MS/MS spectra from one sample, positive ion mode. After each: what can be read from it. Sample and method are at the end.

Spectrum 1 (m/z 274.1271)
149.0598  100.0 C9H9O2+
140.1069  82.2 C8H14NO+
147.0804  79.7 C10H11O+
121.0647  38.5 C8H9O+
210.1124  21.9 C11H16NO3+
130.0862  17.8 C6H12NO2+
186.1124  17.5 C9H16NO3+
81.0700  15.0 C6H9+
193.0860  14.0 C11H13O3+
127.0390  13.3 C6H7O3+
95.0856  12.6 C7H11+
123.0441  11.6 C7H7O2+
133.1011  11.5 C10H13+
145.1011  11.4 C11H13+
105.0699  11.3 C8H9+
229.1590  10.0
119.0856  10.0 C9H11+
234.1099  10.0
84.0809  9.8 C5H10N+
274.1277  9.1 precursor
93.0698  9.1 C7H9+
147.1169  9.0 C11H15+
255.2107  9.0
238.1799  8.9
107.0856  8.9 C8H11+
131.0851  8.3 C10H11+
159.1168  7.9
121.1011  7.6
211.1487  7.4
173.1325  7.1
109.1012  7.0 C8H13+
161.1326  6.8
148.0755  6.6 C9H10NO+
91.0543  6.5 C7H7+
141.1105  6.5
227.1441  6.5
Assignment: Tentative composition C12H20NO6+. Retention time: 2.5 min.

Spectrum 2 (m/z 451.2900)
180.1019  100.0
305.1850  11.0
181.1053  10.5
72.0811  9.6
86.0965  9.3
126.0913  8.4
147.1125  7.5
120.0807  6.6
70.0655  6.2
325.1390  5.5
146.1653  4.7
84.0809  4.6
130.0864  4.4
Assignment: Fragments with one fitting formula: 147.1125 C6H15N2O2+, 120.0807 C8H10N+, 86.0965 C5H12N+, 72.0811 C4H10N+, 70.0655 C4H8N+. Retention time: 2.5 min.

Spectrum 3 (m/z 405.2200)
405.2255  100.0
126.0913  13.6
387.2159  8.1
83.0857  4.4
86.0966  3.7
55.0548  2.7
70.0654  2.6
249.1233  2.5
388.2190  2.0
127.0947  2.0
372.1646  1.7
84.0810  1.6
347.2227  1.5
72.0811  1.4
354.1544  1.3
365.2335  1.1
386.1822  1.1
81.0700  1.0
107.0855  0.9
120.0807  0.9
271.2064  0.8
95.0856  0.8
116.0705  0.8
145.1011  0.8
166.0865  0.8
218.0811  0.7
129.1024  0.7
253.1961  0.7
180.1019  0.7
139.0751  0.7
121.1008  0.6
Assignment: Fragments with one fitting formula: 145.1011 C11H13+, 120.0807 C8H10N+, 116.0705 C5H10NO2+, 107.0855 C8H11+, 95.0856 C7H11+, 86.0966 C5H12N+, 84.0810 C5H10N+, 83.0857 C6H11+, 81.0700 C6H9+, 72.0811 C4H10N+, 70.0654 C4H8N+, 55.0548 C4H7+. Retention time: 2.5 min.

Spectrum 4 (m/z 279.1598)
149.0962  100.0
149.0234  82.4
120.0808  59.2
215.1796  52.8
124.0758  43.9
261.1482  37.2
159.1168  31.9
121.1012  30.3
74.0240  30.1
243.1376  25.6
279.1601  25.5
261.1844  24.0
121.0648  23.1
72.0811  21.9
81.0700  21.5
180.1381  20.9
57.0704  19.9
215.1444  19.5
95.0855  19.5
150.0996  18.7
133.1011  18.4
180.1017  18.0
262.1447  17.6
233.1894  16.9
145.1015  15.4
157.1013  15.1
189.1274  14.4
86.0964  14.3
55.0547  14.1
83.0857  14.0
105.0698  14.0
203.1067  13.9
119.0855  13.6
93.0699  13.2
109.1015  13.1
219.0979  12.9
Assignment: Losses from the precursor: H2O to 261.1482, 2 H2O to 243.1376, CH2O2 + H2O to 215.1444, C6H10O4 to 133.1011. Fragments with one fitting formula: 159.1168 C12H15+, 157.1013 C12H13+, 145.1015 C11H13+, 133.1011 C10H13+, 120.0808 C8H10N+, 119.0855 C9H11+, 109.1015 C8H13+, 105.0698 C8H9+, 95.0855 C7H11+, 93.0699 C7H9+, 86.0964 C5H12N+, 83.0857 C6H11+, 81.0700 C6H9+, 74.0240 C2H4NO2+, 72.0811 C4H10N+, 57.0704 C4H9+, 55.0547 C4H7+. Retention time: 2.5 min.

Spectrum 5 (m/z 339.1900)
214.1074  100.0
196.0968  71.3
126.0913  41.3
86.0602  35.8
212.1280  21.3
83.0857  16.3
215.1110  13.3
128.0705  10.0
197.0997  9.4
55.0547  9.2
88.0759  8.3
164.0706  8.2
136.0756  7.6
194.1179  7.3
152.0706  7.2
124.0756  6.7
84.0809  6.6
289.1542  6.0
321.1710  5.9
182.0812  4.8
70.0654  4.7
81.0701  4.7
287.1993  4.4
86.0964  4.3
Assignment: Candidate ion formulas, none certain: C17H27N2O5+ (score 0.70, explains 88%). Under C17H27N2O5+: main product ions: 289.1542 C16H21N2O3+, 214.1074 C10H16NO4+, 212.1280 C11H18NO3+, 196.0968 C10H14NO3+, 194.1179 C11H16NO2+, 182.0812 C9H12NO3+, 164.0706 C9H10NO2+, 152.0706 C8H10NO2+, 136.0756 C8H10NO+, 128.0705 C6H10NO2+, 126.0913 C7H12NO+, 124.0756 C7H10NO+, 88.0759 C4H10NO+, 86.0964 C5H12N+, 86.0602 C4H8NO+, 84.0809 C5H10N+, 83.0857 C6H11+, 81.0701 C6H9+, 70.0654 C4H8N+, 55.0547 C4H7+. Retention time: 2.5 min.

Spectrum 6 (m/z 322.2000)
322.2014  100.0 precursor
198.1125  31.0 C10H16NO3+
180.1020  27.7 C10H14NO2+
204.1382  19.8 C13H18NO+
196.0970  14.4 C10H14NO3+
126.0913  14.0 C7H12NO+
222.1492  13.8 C13H20NO2+
166.0864  11.3 C9H12NO2+
55.0547  10.8 C4H7+
101.0597  10.8 C5H9O2+
83.0856  9.7 C6H11+
81.0701  8.4 C6H9+
138.0912  8.1 C8H12NO+
124.0758  7.4 C7H10NO+
305.1748  7.4 C18H25O4+
70.0655  7.2 C4H8N+
287.2001  7.2
95.0855  7.0 C7H11+
164.0705  6.7 C9H10NO2+
263.1369  6.7
182.0810  6.6 C9H12NO3+
145.1011  6.5 C11H13+
219.1499  6.3
107.0855  6.2 C8H11+
159.1169  6.1 C12H15+
109.1010  6.0 C8H13+
131.0855  5.8 C10H11+
86.0965  5.5 C5H12N+
133.1011  5.2 C10H13+
269.1906  4.9
223.0874  4.6
93.0701  4.6 C7H9+
135.0804  4.5 C9H11O+
105.0699  4.4 C8H9+
83.0492  4.4 C5H7O+
119.0855  4.3 C9H11+
Assignment: Tentative composition C18H28NO4+. Retention time: 2.5 min.

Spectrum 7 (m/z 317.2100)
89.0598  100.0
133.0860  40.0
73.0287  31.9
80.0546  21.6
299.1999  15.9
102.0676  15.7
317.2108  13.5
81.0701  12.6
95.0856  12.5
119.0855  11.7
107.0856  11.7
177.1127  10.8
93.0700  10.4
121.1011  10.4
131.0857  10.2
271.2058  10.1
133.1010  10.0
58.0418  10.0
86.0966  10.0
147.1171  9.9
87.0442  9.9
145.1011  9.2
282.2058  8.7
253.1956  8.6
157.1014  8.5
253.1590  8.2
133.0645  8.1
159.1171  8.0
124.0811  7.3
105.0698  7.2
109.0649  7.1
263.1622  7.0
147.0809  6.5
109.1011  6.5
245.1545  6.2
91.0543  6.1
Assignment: Losses from the precursor: H2O to 299.1999, CH2O2 to 271.2058. Fragments with one fitting formula: 159.1171 C12H15+, 157.1014 C12H13+, 147.1171 C11H15+, 145.1011 C11H13+, 133.1010 C10H13+, 131.0857 C10H11+, 119.0855 C9H11+, 109.1011 C8H13+, 107.0856 C8H11+, 105.0698 C8H9+, 95.0856 C7H11+, 93.0700 C7H9+, 91.0543 C7H7+, 89.0598 C4H9O2+, 87.0442 C4H7O2+, 86.0966 C5H12N+, 81.0701 C6H9+, 73.0287 C3H5O2+. Retention time: 2.5 min.

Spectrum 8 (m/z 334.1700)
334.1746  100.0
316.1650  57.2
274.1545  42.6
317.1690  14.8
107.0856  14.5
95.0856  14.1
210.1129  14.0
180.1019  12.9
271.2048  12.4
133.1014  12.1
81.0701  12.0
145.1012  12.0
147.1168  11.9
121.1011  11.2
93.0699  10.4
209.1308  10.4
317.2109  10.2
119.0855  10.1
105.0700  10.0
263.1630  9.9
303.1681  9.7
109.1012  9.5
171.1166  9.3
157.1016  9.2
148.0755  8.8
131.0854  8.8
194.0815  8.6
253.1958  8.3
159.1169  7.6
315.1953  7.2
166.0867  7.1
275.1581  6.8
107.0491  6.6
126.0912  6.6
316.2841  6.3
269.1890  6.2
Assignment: Fragments with one fitting formula: 171.1166 C13H15+, 159.1169 C12H15+, 157.1016 C12H13+, 147.1168 C11H15+, 145.1012 C11H13+, 133.1014 C10H13+, 131.0854 C10H11+, 119.0855 C9H11+, 109.1012 C8H13+, 107.0856 C8H11+, 105.0700 C8H9+, 95.0856 C7H11+, 93.0699 C7H9+, 81.0701 C6H9+. Retention time: 2.5 min.

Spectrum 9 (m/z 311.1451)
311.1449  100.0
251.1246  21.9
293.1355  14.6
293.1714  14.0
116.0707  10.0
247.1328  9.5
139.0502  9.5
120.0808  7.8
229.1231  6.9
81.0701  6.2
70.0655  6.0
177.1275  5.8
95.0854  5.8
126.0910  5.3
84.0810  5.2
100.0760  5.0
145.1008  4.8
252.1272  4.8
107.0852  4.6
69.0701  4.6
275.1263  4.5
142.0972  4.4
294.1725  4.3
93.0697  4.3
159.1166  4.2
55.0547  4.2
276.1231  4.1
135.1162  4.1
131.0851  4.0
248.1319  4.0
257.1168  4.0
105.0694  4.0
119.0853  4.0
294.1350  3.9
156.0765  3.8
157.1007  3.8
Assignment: Losses from the precursor: H2O to 293.1355, C2H4O2 to 251.1246. Fragments with one fitting formula: 159.1166 C12H15+, 157.1007 C12H13+, 145.1008 C11H13+, 135.1162 C10H15+, 131.0851 C10H11+, 119.0853 C9H11+, 116.0707 C5H10NO2+, 107.0852 C8H11+, 105.0694 C8H9+, 100.0760 C5H10NO+, 95.0854 C7H11+, 93.0697 C7H9+, 84.0810 C5H10N+, 81.0701 C6H9+, 70.0655 C4H8N+, 69.0701 C5H9+, 55.0547 C4H7+. Retention time: 2.5 min.

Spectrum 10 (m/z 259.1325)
186.1039  100.0 C13H14O+•
259.1326  48.4 precursor
199.1116  18.8 C14H15O+
187.1073  15.3
244.1092  9.9
86.0965  9.6
223.1444  7.4
Assignment: Ion C16H19O3+, likely [M+H]+ of C16H18O3; structure open. Retention time: 2.6 min.

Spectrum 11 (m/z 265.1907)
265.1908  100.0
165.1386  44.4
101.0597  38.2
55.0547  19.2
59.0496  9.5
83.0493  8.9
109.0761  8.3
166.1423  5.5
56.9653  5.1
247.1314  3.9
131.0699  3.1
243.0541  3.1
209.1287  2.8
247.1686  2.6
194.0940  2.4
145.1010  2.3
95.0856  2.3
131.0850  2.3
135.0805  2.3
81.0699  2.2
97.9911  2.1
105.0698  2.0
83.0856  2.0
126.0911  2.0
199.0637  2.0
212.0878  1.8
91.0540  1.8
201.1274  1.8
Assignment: Candidate ion formulas, none certain: C15H25N2O2+ (score 0.35, explains 71%). Fragments with one fitting formula: 165.1386 C10H17N2+, 145.1010 C11H13+, 131.0850 C10H11+, 109.0761 C6H9N2+, 95.0856 C7H11+, 59.0496 C3H7O+, 55.0547 C4H7+. Retention time: 2.5 min.

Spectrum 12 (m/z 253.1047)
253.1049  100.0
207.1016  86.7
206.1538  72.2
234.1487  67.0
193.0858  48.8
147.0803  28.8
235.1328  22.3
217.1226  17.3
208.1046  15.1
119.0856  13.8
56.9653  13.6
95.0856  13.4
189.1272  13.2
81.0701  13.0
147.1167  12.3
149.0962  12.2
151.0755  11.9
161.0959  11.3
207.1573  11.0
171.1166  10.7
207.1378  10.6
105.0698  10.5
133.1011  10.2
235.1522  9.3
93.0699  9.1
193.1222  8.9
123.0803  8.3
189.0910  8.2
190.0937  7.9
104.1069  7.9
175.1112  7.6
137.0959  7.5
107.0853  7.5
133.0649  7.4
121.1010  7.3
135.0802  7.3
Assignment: Fragments with one fitting formula: 107.0853 C8H11+, 104.1069 C5H14NO+, 95.0856 C7H11+, 93.0699 C7H9+, 81.0701 C6H9+. Retention time: 2.5 min.

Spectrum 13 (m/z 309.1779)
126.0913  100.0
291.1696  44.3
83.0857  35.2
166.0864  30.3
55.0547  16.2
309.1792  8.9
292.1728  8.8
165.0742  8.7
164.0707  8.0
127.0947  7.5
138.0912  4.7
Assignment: Candidate ion formulas, none certain: C14H26N2NaO4+ (score 0.12, explains 76%). Fragments with one fitting formula: 83.0857 C6H11+, 55.0547 C4H7+. Retention time: 2.5 min.

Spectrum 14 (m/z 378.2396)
86.0965  100.0 C5H12N+
185.1649  74.5 C10H21N2O+
72.0811  34.6 C4H10N+
213.1599  30.2 C11H21N2O2+
120.0808  14.8 C8H10N+
257.1028  12.1
299.1250  11.8
95.0855  11.2 C7H11+
81.0700  11.0 C6H9+
360.1177  9.6
361.1650  9.2
253.1176  8.9 C12H17N2O4+
289.1792  8.5 C18H25O3+
70.0654  7.8 C4H8N+
107.0856  7.8 C8H11+
126.0913  7.6 C7H12NO+
121.1013  7.5
186.1686  7.3
166.0857  7.2 C9H12NO2+
147.1168  7.1 C11H15+
259.1424  7.0 C15H19N2O2+
84.0807  6.6 C5H10N+
97.0647  6.5 C6H9O+
109.1014  6.4 C8H13+
145.1010  6.1 C11H13+
93.0700  6.1 C7H9+
105.0699  6.0 C8H9+
119.0857  6.0 C9H11+
307.1891  6.0
235.1089  5.9 C12H15N2O3+
83.0858  5.9 C6H11+
343.2283  5.8
55.0547  5.7 C4H7+
135.0805  5.7 C9H11O+
149.0959  5.6 C10H13O+
85.0647  5.2 C5H9O+
Assignment: Tentatively Ile-Val-Phe, CCC(C)C(N)C(=O)NC(C(=O)NC(Cc1ccccc1)C(=O)O)C(C)C or a related isomer (C20H31N3O4, [M+H]+). Retention time: 2.5 min.
Chance of each structure for C20H31N3O4 [M+H]+: 0.44 Ile-Val-Phe, CCC(C)C(N)C(=O)NC(C(=O)NC(Cc1ccccc1)C(=O)O)C(C)C | 0.04 Leu-Val-Phe, CC(C)CC(N)C(=O)NC(C(=O)NC(Cc1ccccc1)C(=O)O)C(C)C | 0.03 Val-Ile-Phe, CCC(C)C(NC(=O)C(N)C(C)C)C(=O)NC(Cc1ccccc1)C(=O)O | 0.49 other

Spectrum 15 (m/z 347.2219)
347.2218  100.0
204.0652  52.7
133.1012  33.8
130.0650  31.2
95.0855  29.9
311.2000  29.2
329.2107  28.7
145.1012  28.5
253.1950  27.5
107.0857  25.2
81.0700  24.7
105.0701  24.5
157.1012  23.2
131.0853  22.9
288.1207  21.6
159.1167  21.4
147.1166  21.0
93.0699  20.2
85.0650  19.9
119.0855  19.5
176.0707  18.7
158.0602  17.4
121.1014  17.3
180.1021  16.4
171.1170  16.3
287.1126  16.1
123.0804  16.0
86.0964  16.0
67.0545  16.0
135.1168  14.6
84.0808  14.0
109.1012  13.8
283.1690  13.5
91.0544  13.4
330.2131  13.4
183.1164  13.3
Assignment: Losses from the precursor: H2O to 329.2107, 2 H2O to 311.2000. Fragments with one fitting formula: 171.1170 C13H15+, 159.1167 C12H15+, 157.1012 C12H13+, 147.1166 C11H15+, 145.1012 C11H13+, 135.1168 C10H15+, 133.1012 C10H13+, 131.0853 C10H11+, 130.0650 C9H8N+, 119.0855 C9H11+, 109.1012 C8H13+, 107.0857 C8H11+, 105.0701 C8H9+, 95.0855 C7H11+, 93.0699 C7H9+, 91.0544 C7H7+, 86.0964 C5H12N+, 84.0808 C5H10N+, 81.0700 C6H9+, 67.0545 C5H7+. Retention time: 2.5 min.

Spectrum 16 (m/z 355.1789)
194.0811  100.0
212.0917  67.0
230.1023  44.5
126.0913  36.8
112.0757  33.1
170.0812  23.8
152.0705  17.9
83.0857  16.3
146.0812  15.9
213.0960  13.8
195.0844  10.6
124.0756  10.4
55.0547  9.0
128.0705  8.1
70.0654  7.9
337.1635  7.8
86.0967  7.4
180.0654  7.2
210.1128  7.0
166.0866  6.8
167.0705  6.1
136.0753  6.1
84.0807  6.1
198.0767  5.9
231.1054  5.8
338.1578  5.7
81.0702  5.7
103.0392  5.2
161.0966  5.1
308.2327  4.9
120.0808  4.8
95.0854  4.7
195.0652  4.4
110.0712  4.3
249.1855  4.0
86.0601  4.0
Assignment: Fragments with one fitting formula: 146.0812 C6H12NO3+, 103.0392 C4H7O3+, 86.0967 C5H12N+, 84.0807 C5H10N+, 83.0857 C6H11+, 81.0702 C6H9+, 70.0654 C4H8N+, 55.0547 C4H7+. Retention time: 2.5 min.

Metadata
Organism: Rattus norvegicus
Acquired on: Q Exactive
Sample metadata: material: feces
Data set: ONR RatStudy
Tags: Sleep Deprivation
